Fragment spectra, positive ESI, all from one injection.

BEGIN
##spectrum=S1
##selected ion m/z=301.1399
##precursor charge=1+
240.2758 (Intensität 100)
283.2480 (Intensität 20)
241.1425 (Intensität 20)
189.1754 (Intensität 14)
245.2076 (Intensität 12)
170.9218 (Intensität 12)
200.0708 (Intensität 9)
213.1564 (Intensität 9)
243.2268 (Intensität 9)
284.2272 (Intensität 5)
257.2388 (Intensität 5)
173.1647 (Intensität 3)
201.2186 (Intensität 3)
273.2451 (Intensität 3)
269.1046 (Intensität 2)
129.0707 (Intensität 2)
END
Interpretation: Ion formula C16H22NaO4+; adduct and structure open. This ion alone may not settle the call. Retention 23.8 min.

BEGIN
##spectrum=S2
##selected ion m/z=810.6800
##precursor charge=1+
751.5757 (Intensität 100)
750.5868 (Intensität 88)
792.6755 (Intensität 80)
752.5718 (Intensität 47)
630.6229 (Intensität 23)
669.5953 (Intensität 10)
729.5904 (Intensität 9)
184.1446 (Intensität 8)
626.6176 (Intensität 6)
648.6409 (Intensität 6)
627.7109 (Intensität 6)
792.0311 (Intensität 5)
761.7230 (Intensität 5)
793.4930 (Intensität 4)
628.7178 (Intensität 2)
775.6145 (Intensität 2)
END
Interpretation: Tentative composition C48H92NO8+. This scan alone may not settle the call. Some main peaks are unassigned, so the spectrum may be mixed. Retention 23.6 min.

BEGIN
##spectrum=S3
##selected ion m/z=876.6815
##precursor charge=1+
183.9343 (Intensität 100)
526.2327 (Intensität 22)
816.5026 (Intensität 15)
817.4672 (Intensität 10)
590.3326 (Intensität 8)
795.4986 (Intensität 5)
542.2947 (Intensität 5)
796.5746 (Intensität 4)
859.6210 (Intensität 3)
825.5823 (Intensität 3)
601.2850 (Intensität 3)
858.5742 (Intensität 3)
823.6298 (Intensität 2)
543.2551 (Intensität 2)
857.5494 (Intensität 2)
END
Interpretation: Tentative composition C52H95NO7P+. This scan alone may not settle the call. Some main peaks are unassigned, so the spectrum may be mixed. Retention 23.7 min.

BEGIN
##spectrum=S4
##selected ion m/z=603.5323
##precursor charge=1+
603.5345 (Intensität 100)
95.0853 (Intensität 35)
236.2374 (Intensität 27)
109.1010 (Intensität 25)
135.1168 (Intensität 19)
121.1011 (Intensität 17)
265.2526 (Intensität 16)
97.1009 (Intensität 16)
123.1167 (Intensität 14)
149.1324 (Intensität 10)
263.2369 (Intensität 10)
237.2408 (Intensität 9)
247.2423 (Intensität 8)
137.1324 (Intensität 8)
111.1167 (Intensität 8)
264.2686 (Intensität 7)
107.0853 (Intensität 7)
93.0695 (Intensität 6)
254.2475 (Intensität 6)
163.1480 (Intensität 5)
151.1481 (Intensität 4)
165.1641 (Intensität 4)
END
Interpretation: Fragments: 135.1168 C10H15+, 121.1011 C9H13+, 109.1010 C8H13+, 95.0853 C7H11+. Ion C39H71O4+, likely [M+H-H2O]+ of C39H72O5; structure open. Confidence 0.87. Retention 23.5 min.

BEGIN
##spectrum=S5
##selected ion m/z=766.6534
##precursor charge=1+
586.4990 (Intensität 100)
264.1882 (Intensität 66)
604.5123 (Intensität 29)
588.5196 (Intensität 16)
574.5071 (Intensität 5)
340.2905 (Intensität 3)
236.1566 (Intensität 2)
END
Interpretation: Ion formula C46H88NO7+; adduct and structure open. This scan alone may not settle the call. Retention 23.5 min.

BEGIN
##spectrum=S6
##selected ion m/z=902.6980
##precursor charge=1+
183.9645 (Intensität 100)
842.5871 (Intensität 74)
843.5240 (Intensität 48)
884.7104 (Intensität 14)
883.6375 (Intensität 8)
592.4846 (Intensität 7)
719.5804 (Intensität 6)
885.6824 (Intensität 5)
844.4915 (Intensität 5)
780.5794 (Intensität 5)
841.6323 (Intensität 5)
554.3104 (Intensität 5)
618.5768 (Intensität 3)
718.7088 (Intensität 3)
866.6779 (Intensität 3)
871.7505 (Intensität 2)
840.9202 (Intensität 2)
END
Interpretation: Tentative composition C54H97NO7P+. This scan alone may not settle the call. Retention 23.6 min.

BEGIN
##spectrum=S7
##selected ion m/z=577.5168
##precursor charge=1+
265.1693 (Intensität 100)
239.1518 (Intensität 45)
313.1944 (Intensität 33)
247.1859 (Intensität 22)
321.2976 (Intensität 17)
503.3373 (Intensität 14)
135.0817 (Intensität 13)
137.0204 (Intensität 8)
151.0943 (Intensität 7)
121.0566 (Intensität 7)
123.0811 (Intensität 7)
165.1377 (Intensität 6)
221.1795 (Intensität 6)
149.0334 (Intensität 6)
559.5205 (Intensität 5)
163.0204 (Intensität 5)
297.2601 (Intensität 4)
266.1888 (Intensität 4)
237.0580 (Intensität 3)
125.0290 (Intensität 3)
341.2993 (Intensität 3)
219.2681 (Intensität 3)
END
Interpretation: Ion formula C37H69O4+; adduct and structure open. This scan alone may not settle the call. Some main peaks are unassigned, so the spectrum may be mixed. Retention 23.3 min.

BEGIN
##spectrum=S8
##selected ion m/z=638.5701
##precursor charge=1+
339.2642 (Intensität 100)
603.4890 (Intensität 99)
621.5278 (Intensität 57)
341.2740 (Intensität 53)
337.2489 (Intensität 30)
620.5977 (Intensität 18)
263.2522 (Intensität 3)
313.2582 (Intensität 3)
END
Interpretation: Tentative composition C39H76NO5+. This scan alone may not settle the call. Some main peaks are unassigned, so the spectrum may be mixed. Retention 23.4 min.

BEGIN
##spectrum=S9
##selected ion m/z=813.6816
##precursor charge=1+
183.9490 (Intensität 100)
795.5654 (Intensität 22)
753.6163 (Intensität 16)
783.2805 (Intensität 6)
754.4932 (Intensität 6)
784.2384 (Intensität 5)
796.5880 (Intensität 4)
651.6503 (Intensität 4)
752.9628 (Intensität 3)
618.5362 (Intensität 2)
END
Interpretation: Tentative composition C47H94N2O6P+. This scan alone may not settle the call. Some main peaks are unassigned, so the spectrum may be mixed. Retention 23.7 min.

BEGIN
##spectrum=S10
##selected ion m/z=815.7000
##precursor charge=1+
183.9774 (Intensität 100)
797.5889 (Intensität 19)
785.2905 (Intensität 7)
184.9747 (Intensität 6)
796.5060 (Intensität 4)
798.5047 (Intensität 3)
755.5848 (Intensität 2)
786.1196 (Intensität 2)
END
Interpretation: Ion formula C47H96N2O6P+; adduct and structure open. This scan alone may not settle the call. Some main peaks are unassigned, so the spectrum may be mixed. Retention 23.7 min.

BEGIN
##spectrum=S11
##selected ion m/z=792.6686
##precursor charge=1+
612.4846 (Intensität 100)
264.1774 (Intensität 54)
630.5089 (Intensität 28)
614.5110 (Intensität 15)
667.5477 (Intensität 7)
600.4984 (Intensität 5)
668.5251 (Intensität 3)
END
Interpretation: Probably HexCer 42:2;O2, C48H91NO8, as [M+H-H2O]+. This scan alone may not settle the call. Confidence 0.76. Retention 23.5 min.

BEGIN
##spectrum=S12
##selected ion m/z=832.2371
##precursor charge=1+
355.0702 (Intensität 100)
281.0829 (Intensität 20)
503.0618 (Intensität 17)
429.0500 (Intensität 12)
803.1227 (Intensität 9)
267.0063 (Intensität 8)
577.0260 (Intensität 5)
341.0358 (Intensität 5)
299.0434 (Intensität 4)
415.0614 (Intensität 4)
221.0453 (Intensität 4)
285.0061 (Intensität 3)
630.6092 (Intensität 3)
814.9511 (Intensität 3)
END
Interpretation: Likely siloxane background ion. This scan alone may not settle the call. Confidence 0.93. Retention 23.4 min.

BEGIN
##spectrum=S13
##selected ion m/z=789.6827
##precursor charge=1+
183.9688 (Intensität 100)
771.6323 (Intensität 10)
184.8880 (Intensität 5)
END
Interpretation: Tentative composition C45H94N2O6P+. This scan alone may not settle the call. Some main peaks are unassigned, so the spectrum may be mixed. Retention 23.7 min.

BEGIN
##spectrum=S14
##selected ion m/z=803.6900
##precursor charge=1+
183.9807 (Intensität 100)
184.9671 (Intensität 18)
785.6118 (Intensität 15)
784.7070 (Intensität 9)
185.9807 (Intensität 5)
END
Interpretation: Tentative composition C46H94N2O6P+. What was isolated is the M+2 isotope of that ion. Retention 23.8 min.

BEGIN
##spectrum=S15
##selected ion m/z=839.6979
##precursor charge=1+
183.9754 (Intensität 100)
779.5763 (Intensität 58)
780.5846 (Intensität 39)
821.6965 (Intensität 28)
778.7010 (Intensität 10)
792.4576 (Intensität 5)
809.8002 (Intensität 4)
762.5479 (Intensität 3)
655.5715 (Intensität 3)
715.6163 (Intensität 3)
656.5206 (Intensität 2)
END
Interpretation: Ion formula C49H96N2O6P+; adduct and structure open. This scan alone may not settle the call. Retention 23.4 min.

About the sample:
MS platform: LTQ Velos ETD
Method: LC-MS/MS lipidomics positive mode
Run type: pooled QC
Study: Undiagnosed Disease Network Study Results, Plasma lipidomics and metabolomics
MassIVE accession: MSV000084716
